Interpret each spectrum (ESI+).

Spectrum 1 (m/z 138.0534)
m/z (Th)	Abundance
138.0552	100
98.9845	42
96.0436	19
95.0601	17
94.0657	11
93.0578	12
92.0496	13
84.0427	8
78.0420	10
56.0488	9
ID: Tentative composition C7H8NO2+. Retention 1.4 min.

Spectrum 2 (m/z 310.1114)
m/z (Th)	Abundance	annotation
274.0906	90	C11H16NO7+ (loss of 2 H2O)
232.0870	32
197.0424	42	C9H9O5+
196.0588	73	C9H10NO4+
179.0333	61	C9H7O4+
167.0325	95	C8H7O4+
126.0528	64
121.0271	100	C7H5O2+
112.0391	67	C5H6NO2+
60.0442	49	C2H6NO+
ID: [M+H]+ of C11H19NO9; best candidate, uncertain: N-acetylneuraminate, CC(=O)NC1C(O)CC(O)(C(=O)O)OC1C(O)C(O)CO. Retention 1.4 min.
Structure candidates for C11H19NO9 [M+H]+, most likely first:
- 0.63 N-acetylneuraminate, CC(=O)NC1C(O)CC(O)(C(=O)O)OC1C(O)C(O)CO
- 0.10 Aceneuramic acid, CC(=O)NC(C(O)CC(=O)C(=O)O)C(O)C(O)C(O)CO
- 0.04 CC(=O)NC1C(O)CC2(OC1C(O)C(O)CO)OC2(O)O
- 0.04 CC(=O)NC1C(O)CC(O)(C(=O)O)OC(C(O)CO)C1O
- 0.03 CC(=O)NC(C(O)C(O)CO)C1OC(O)(C(=O)O)CC1O
- 0.16 not listed

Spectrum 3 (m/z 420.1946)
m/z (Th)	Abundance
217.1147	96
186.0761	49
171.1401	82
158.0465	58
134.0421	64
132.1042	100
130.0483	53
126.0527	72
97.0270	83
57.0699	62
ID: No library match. No formula scored well. By mass alone: 57.0699 C4H9+. Retention 1.7 min.

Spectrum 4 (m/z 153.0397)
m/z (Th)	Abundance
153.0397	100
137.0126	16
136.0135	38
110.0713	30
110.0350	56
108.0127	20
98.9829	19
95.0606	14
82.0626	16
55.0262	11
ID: Ion C5H5N4O2+, likely [M+H]+ of C5H4N4O2; structure open. Retention 1.7 min.

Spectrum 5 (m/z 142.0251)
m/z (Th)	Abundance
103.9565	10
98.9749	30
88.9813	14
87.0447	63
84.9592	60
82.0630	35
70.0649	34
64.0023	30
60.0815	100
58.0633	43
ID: Tentative composition C2H9NO4P+. Some main peaks are unassigned, so the spectrum may be mixed. Retention 1.3 min.

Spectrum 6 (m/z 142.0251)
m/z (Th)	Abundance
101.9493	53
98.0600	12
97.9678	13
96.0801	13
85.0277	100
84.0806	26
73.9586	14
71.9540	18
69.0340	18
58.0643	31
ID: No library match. No formula scored well. By mass alone: 85.0277 C4H5O2+, 69.0340 C4H5O+, 58.0643 C3H8N+. Retention 1.9 min.

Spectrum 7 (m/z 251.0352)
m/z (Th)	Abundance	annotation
238.0398	11
192.0282	10
165.0071	15
149.0108	9
130.0528	9
128.0161	19
126.0219	100	C2H8NO3S+
118.0845	17
108.0090	18
86.0939	9
ID: Tentative composition C4H15N2O6S2+. This spectrum alone may not be enough to confirm it. Retention 1.4 min.

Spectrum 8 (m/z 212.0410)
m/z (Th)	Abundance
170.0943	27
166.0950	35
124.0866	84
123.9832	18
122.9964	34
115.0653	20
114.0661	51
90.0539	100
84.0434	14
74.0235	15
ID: [M+H]+ of C4H10N3O5P; best candidate, uncertain: Phosphocreatine, CN(CC(=O)O)C(=N)NP(=O)(O)O. Retention 1.5 min.

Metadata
Study organism: Homo sapiens
Instrument: 6545 Q-TOF LC/MS
Dataset: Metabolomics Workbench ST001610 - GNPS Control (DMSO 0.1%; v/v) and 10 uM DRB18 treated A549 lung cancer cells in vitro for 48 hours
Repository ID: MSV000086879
